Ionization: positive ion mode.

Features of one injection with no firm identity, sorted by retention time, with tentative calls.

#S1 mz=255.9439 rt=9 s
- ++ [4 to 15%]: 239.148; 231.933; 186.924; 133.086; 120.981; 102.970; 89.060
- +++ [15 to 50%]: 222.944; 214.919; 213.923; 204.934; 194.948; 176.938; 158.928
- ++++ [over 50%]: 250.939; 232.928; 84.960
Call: Reads as inorganic or metal-containing ion. Estimated probability 0.80.

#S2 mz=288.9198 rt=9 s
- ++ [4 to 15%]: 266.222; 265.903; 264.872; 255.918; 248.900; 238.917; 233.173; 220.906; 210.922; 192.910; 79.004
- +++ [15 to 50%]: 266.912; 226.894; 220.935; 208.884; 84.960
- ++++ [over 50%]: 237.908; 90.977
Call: Reads as inorganic or metal-containing ion. Estimated probability 0.80.

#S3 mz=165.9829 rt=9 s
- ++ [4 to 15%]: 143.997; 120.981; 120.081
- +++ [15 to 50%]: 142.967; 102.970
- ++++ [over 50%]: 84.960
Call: Reads as inorganic or metal-containing ion. Estimated probability 0.80.

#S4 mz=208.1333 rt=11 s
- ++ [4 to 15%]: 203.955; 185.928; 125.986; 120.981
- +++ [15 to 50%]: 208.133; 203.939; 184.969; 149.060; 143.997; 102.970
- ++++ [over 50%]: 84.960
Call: Tentative composition C12H18NO2+. Some main peaks are unassigned, so the spectrum may be mixed.

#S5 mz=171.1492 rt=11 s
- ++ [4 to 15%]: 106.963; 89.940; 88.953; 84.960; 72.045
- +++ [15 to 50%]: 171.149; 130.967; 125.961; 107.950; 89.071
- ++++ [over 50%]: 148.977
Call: Tentative composition C9H19N2O+. Some main peaks are unassigned, so the spectrum may be mixed.

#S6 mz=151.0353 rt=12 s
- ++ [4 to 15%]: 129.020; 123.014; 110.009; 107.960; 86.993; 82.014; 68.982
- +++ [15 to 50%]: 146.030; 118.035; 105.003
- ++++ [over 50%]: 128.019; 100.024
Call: Probably not a sample metabolite as such: magnesium adduct ion, MgC5H7N2O2+. Estimated probability 0.79.

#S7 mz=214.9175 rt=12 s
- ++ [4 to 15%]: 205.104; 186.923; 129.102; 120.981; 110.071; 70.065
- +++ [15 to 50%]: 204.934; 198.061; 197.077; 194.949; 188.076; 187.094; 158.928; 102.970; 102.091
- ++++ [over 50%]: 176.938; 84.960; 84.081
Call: No formula scored well. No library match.

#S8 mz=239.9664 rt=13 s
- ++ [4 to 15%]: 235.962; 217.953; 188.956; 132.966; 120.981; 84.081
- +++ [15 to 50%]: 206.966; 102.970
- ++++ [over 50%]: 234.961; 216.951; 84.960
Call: Reads as inorganic or metal-containing ion. Estimated probability 0.80.

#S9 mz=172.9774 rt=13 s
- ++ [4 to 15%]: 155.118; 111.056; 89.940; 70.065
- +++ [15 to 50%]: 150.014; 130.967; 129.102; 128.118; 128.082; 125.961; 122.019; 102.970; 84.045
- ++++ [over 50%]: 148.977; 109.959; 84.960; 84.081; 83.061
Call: Reads as inorganic or metal-containing ion. A better scan would help confirm this. Estimated probability 0.78.

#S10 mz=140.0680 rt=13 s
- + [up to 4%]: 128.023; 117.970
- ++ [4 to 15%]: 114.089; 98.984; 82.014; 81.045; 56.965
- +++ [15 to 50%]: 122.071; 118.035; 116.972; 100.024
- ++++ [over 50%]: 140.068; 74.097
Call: Tentative composition C5H11NNaO2+. Possibly formed in the source. Some main peaks are unassigned, so the spectrum may be mixed.

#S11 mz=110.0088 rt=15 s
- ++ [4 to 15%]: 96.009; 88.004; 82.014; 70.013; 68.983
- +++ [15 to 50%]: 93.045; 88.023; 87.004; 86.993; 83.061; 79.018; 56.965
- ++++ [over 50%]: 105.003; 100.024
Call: Probably not a sample metabolite as such: magnesium adduct ion, MgC3H4NO2+. Estimated probability 0.88.

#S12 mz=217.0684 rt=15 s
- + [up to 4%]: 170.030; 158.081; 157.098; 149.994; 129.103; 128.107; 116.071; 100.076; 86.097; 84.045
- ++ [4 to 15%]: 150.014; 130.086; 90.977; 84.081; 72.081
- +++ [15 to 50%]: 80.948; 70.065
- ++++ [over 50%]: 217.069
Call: Small ions: 84.045 C4H6NO+, 70.065 C4H8N+. Possible markers: 70.065 (proline immonium). No formula scored well. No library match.

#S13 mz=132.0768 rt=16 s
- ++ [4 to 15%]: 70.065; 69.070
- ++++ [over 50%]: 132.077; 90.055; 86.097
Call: Likely Creatine, CN(CC(=O)O)C(=N)N (C4H9N3O2, [M+H]+). Estimated probability 0.89.
Assigned peaks: 90.055 C3H8NO2+ | 132.077 C4H10N3O2+ precursor
Chance of each structure for C4H9N3O2 [M+H]+: Creatine, CN(CC(=O)O)C(=N)N 89% | something else 11%

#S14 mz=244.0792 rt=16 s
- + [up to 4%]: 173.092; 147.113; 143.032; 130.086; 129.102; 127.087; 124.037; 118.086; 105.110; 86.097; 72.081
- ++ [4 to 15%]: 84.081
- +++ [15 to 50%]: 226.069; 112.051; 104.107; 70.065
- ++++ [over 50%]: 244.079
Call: Ion C8H15NNaO6+, likely [M+Na]+ of C8H15NO6; structure open. Estimated probability 0.88.
Assigned peaks: 70.065 C4H8N+ | 72.081 C4H10N+ | 84.081 C5H10N+ | 86.097 C5H12N+ | 104.107 C5H14NO+ | 118.086 C5H12NO2+ | 124.037 C4H7NNaO2+ | 130.086 C6H12NO2+ | 143.032 C4H8NaO4+ | 226.069 C8H13NNaO5+ | 244.079 C8H15NNaO6+ precursor
Chance of each structure for C8H15NO6 [M+Na]+: CN(C=O)C1C(O)OC(CO)C(O)C1O 30% | N-acetylglucosamine, CC(=O)NC1C(O)OC(CO)C(O)C1O 8% | N-Acetyl-D-Mannosamine, CC(=O)NC(C=O)C(O)C(O)C(O)CO 6% | something else 56%

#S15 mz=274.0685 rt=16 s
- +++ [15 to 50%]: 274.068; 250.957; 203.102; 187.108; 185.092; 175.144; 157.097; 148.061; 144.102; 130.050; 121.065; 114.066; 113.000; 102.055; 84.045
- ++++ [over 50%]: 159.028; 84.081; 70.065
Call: [M+K]+ of C9H17NO6; probably Methyl 2-acetamido-2-deoxy-glucopyranoside, COC1OC(CO)C(O)C(O)C1NC(C)=O or a near isomer. Class: Organooxygen compounds. This ion alone may not settle the call. Estimated probability 0.76.
Assigned peaks: 70.065 C4H8N+ | 84.045 C4H6NO+ | 84.081 C5H10N+ | 102.055 C4H8NO2+ | 113.000 C3H6KO2+ | 121.065 C8H9O+ | 130.050 C5H8NO3+ | 144.102 C7H14NO2+ | 148.061 C5H10NO4+ | 274.068 C9H17KNO6+ precursor
